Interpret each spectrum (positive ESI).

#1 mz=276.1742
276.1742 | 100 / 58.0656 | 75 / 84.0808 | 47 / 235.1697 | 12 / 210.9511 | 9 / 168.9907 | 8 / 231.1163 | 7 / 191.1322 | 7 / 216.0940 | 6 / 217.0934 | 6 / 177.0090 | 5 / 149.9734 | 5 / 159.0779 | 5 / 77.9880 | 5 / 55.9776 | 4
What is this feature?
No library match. Formula candidates: C20H22N+ (score 0.95, explains 45%). Top candidate: [M+H]+ of C20H21N. Assuming C20H22N+: assigned ions: 231.1163 C18H15+, 84.0808 C5H10N+, 58.0656 C3H8N+. RT = 203 s

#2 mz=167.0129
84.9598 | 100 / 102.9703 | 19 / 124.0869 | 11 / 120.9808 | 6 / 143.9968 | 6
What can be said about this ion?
Reads as inorganic or metal-containing ion. RT = 204 s

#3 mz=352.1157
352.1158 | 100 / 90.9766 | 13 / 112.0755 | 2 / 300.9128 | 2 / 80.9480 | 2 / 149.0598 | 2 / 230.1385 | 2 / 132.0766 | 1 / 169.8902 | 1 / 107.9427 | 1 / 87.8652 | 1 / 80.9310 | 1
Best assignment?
The ion is C18H19NNaO5+. Another ion of the same compound would help confirm this. RT = 205 s

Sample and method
Acquired on: Q Exactive
Preparation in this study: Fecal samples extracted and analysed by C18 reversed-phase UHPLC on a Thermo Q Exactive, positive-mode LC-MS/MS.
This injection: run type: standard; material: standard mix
Dataset: ONR MouseStudy
MassIVE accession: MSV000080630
